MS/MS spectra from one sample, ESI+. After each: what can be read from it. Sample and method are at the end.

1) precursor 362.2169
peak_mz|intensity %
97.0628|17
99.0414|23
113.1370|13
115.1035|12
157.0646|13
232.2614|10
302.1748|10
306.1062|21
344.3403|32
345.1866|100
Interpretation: Best ion formula, uncertain: C17H32NO7+. This scan alone may not settle the call. Retention 439 s.

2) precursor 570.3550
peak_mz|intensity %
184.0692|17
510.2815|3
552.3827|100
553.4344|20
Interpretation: The ion is C30H53NO7P+. This scan alone may not settle the call. Some main peaks are unassigned, so the spectrum may be mixed. Retention 440 s.

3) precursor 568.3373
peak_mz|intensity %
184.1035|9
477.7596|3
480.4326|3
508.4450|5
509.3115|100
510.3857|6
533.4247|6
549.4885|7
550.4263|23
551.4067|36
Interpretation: The ion is C28H52NNaO7P+. This scan alone may not settle the call. Some main peaks are unassigned, so the spectrum may be mixed. Retention 444 s.

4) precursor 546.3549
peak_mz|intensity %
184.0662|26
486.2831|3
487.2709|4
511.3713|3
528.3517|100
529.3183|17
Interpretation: The ion is C28H53NO7P+. This scan alone may not settle the call. Retention 446 s.

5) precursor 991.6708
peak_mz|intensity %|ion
478.4067|16|
496.3845|100|
497.3808|2|
510.3984|7|
599.4753|40|C30H68N2O7P+
Interpretation: The ion is C48H101N2O14P2+. This scan alone may not settle the call. Retention 454 s.

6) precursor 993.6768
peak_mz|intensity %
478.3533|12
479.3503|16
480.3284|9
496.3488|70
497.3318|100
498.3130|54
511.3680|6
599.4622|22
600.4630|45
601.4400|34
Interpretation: Best ion formula, uncertain: C48H101N2O14P2+. The selected precursor is its M+2 isotope peak. Retention 456 s.

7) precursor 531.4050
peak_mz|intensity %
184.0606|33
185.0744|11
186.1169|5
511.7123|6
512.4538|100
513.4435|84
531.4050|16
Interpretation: Best ion formula, uncertain: C33H55O5+. This scan alone may not settle the call. Some main peaks are unassigned, so the spectrum may be mixed. Retention 464 s.

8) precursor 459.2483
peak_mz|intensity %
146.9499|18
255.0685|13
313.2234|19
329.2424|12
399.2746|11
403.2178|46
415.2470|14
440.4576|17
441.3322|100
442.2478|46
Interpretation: Best ion formula, uncertain: C21H41NaO7P+. This scan alone may not settle the call. Retention 465 s.

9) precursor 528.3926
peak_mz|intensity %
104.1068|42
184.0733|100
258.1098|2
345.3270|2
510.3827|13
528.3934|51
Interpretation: Precursor loses H2O to 510.3827. Fragments with one fitting formula: 104.1068 C5H14NO+. Retention 465 s.

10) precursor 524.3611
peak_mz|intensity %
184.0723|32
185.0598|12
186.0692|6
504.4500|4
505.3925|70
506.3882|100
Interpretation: The ion is C26H53NO7P+. The selected precursor is its M+2 isotope peak. Retention 467 s.

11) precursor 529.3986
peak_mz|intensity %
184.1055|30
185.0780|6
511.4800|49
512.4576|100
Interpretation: Best ion formula, uncertain: C32H53N2O4+. This scan alone may not settle the call. Some main peaks are unassigned, so the spectrum may be mixed. Retention 469 s.

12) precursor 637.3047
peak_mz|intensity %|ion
337.0237|7|C11H15O8P2+
393.0865|16|C15H23O8P2+
469.1179|4|C21H27O8P2+
525.1807|39|C25H35O8P2+
581.2427|100|C29H43O8P2+
637.3060|13|C33H51O8P2+ (precursor)
Interpretation: Best ion formula, uncertain: C33H51O8P2+. This ion alone may not settle the call. Retention 474 s.

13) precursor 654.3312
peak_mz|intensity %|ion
181.0254|7|C5H10O5P+
184.0733|16|C5H15NO4P+
313.1200|15|C15H22O5P+
369.1820|61|C19H30O5P+
525.1790|28|C25H35O8P2+
542.2062|22|C25H38NO8P2+
581.2425|100|C29H43O8P2+
598.2695|76|C29H46NO8P2+
637.3055|65|C33H51O8P2+
654.3323|68|C33H54NO8P2+ (precursor)
Interpretation: Best ion formula, uncertain: C33H54NO8P2+. This scan alone may not settle the call. Retention 475 s.

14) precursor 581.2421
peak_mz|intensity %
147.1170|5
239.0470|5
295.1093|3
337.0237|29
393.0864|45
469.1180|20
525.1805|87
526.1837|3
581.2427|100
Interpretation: Ranked ion formulas (unconfirmed): C29H43O8P2+ 0.15. Precursor loses C4H8 to 525.1805. Fragments with one fitting formula: 147.1170 C11H15+. Retention 477 s.

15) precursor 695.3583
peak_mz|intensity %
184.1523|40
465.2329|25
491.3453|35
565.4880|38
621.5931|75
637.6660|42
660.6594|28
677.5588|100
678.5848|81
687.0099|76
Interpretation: Best ion formula, uncertain: C35H57N2O8P2+. This ion alone may not settle the call. Some main peaks are unassigned, so the spectrum may be mixed. Retention 485 s.

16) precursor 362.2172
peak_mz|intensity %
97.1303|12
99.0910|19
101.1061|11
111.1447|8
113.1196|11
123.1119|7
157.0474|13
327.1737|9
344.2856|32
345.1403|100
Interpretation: The ion is C17H32NO7+. This scan alone may not settle the call. Retention 491 s.

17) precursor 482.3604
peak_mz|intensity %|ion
104.1069|100|C5H14NO+
124.9999|4|
184.0735|21|C5H15NO4P+
482.3607|61|C24H53NO6P+ (precursor)
Interpretation: Probably LPC O-16:0, C24H52NO6P, as [M+H]+. Retention 495 s.

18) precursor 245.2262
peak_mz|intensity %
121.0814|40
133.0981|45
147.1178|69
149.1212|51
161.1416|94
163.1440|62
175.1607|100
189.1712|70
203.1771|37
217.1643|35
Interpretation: The ion is C18H29+. This ion alone may not settle the call. Some main peaks are unassigned, so the spectrum may be mixed. Retention 505 s.

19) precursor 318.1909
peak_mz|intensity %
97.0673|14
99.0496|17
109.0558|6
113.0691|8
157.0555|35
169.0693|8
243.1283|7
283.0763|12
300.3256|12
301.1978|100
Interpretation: The ion is C15H28NO6+. This scan alone may not settle the call. Some main peaks are unassigned, so the spectrum may be mixed. Retention 506 s.

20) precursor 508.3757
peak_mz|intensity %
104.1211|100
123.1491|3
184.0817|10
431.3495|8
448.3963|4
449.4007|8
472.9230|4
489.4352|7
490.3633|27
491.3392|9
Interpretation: Best ion formula, uncertain: C26H55NO6P+. Retention 509 s.

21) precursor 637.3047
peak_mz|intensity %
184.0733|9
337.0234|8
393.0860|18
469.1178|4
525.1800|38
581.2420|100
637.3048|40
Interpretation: Ranked ion formulas (unconfirmed): C28H46N4NaO11+ 0.12. Precursor loses C4H8 to 581.2420. Retention 511 s.

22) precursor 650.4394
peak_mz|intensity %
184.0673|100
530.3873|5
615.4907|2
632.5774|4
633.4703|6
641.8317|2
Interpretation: Best ion formula, uncertain: C33H65NO9P+. This scan alone may not settle the call. Retention 514 s.

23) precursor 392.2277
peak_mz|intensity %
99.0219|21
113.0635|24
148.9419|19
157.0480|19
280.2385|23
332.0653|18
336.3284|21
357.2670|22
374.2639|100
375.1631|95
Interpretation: Best ion formula, uncertain: C18H34NO8+. This scan alone may not settle the call. Retention 516 s.

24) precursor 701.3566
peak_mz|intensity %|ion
189.0312|6|C7H10O4P+
241.0626|14|C11H14O4P+
245.0938|23|C11H18O4P+
301.1565|3|
371.1983|3|
401.2086|100|C20H34O6P+
701.3576|6|C35H59O10P2+ (precursor)
Interpretation: Best ion formula, uncertain: C35H59O10P2+. Retention 518 s.

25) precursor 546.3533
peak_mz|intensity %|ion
146.9818|63|C2H5NaO4P+
341.3050|37|C21H41O3+
363.2871|3|
487.2791|100|C23H45NaO7P+
546.3533|34|C26H54NNaO7P+ (precursor)
Interpretation: Probably LPC 18:0, C26H54NO7P, as [M+Na]+. Retention 525 s.

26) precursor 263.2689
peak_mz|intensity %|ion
95.0853|15|C7H11+
104.9922|11|
109.1011|14|C8H13+
121.1012|6|C9H13+
123.1167|11|C9H15+
132.1383|100|C7H18NO+
137.1325|6|C10H17+
149.1326|6|
245.1537|7|
245.2264|30|
Interpretation: Best ion formula, uncertain: C14H35N2O2+. Retention 526 s.

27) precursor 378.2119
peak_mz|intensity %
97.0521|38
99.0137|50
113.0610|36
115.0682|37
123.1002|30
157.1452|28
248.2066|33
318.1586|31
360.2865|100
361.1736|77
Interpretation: Best ion formula, uncertain: C17H32NO8+. This scan alone may not settle the call. Retention 529 s.

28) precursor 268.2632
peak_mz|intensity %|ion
135.1189|4|
137.1218|3|
149.1323|4|
163.1706|4|
170.1991|4|
184.2200|4|
212.2308|3|
233.2391|55|
250.3100|6|
251.2359|100|C17H31O+
Interpretation: Best ion formula, uncertain: C17H34NO+. Retention 530 s.

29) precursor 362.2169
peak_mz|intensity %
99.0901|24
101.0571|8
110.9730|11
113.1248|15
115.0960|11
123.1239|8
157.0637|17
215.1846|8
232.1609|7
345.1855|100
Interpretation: The ion is C17H32NO7+. This scan alone may not settle the call. Retention 531 s.

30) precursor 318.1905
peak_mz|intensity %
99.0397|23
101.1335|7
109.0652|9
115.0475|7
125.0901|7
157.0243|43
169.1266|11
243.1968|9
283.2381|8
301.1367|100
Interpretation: The ion is C15H28NO6+. This scan alone may not settle the call. Some main peaks are unassigned, so the spectrum may be mixed. Retention 539 s.

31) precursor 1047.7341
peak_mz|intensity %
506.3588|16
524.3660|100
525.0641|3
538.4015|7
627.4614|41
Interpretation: The ion is C52H109N2O14P2+. Some main peaks are unassigned, so the spectrum may be mixed. Retention 550 s.

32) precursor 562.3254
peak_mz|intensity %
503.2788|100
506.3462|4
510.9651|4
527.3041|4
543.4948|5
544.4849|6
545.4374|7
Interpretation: Tentatively the lipid LPC 18:0 (C26H54NO7P, [M+K]+). This scan alone may not settle the call. Retention 554 s.

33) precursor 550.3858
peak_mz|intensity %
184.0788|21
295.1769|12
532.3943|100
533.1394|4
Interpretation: The ion is C28H57NO7P+. Some main peaks are unassigned, so the spectrum may be mixed. Retention 559 s.

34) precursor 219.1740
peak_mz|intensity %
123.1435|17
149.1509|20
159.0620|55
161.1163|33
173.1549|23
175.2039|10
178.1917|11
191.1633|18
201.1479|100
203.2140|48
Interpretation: The ion is C15H23O+. This scan alone may not settle the call. Retention 560 s.

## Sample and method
Sample origin: Homo sapiens
MS platform: LTQ Velos ETD
Sample: method: LC-MS/MS lipidomics positive mode; material: blood plasma; clinical group: reference population, no known metabolic disease
Title: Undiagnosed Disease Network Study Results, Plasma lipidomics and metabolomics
